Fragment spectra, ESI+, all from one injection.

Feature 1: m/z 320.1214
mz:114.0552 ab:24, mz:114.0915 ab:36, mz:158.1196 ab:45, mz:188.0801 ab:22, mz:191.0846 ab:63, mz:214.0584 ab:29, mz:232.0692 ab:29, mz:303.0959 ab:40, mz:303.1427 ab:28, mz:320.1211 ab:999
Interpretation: Composition C13H19N3NaO5+; not identified further. A better scan would help confirm this. RT 2.2 min.

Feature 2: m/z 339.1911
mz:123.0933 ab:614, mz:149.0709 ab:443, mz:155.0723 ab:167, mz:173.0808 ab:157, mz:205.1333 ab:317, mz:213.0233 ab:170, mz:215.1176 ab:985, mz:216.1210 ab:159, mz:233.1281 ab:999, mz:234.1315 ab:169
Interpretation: Not annotated. RT 2.2 min.

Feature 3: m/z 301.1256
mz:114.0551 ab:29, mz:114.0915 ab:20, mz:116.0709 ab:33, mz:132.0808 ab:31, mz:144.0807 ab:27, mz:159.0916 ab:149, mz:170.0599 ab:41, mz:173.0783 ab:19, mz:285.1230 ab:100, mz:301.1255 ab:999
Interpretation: Composition C12H22NaO7+; not identified further. This ion alone may not settle the call. RT 2.2 min.

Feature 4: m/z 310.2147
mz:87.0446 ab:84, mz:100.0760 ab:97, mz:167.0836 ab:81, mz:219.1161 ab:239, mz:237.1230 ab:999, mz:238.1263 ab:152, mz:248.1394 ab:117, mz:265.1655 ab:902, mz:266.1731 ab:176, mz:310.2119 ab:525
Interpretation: Small ions: 100.0760 C5H10NO+, 87.0446 C4H7O2+. RT 2.2 min.

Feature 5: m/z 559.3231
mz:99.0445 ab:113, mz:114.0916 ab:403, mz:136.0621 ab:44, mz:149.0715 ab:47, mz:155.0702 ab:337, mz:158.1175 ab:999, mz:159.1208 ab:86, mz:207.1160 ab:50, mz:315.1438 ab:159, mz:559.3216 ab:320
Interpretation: Small ions: 114.0916 C6H12NO+, 99.0445 C5H7O2+. RT 2.2 min.

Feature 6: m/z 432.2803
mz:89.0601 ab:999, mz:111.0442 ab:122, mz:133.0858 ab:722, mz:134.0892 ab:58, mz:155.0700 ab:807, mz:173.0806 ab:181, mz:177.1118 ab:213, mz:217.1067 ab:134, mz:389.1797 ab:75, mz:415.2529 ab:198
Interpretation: Tentatively Nonaethylene glycol, OCCOCCOCCOCCOCCOCCOCCOCCOCCO (C18H38O10, [M+NH4]+). Likely class: Organooxygen compounds. RT 2.2 min.
Structure candidates for C18H38O10 [M+NH4]+, most likely first: Nonaethylene glycol, OCCOCCOCCOCCOCCOCCOCCOCCOCCO (0.59) | none of these (0.41)
Fragment ions: 89.0601 C4H9O2+ | 111.0442 C6H7O2+ | 133.0858 C6H13O3+ | 173.0806 C8H13O4+ | 177.1118 C8H17O4+ | 217.1067 C10H17O5+ | 415.2529 C18H39O10+ (NH3 lost)

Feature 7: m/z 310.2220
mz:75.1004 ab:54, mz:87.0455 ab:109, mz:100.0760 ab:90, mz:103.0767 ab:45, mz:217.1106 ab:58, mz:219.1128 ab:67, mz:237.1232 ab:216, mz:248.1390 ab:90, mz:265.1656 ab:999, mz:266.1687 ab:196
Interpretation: Mass differences fit C2H7N to 265.1656. Small ions: 100.0760 C5H10NO+. RT 2.3 min.

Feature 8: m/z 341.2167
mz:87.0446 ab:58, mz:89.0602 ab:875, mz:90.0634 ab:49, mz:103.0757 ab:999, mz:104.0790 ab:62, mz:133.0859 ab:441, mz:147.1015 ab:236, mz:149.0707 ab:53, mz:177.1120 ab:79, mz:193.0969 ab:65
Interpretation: Tentatively COCCOCCOCCOCCOCCOCCOCCO or a related isomer (C15H32O8, [M+H]+). RT 2.3 min.
Structure candidates for C15H32O8 [M+H]+, most likely first: COCCOCCOCCOCCOCCOCCOCCO (0.41) | none of these (0.59)
Fragment ions: 87.0446 C4H7O2+ | 89.0602 C4H9O2+ | 103.0757 C5H11O2+ | 133.0859 C6H13O3+ | 147.1015 C7H15O3+ | 177.1120 C8H17O4+

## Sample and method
Species: Homo sapiens
Instrument: Q Exactive
Study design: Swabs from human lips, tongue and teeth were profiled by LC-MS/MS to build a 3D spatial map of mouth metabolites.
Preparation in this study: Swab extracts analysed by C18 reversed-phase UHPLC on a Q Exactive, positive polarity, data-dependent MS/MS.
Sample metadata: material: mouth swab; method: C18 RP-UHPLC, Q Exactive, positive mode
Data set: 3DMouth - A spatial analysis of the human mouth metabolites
Keywords: Human, Swab, Mouth, Teeth
MassIVE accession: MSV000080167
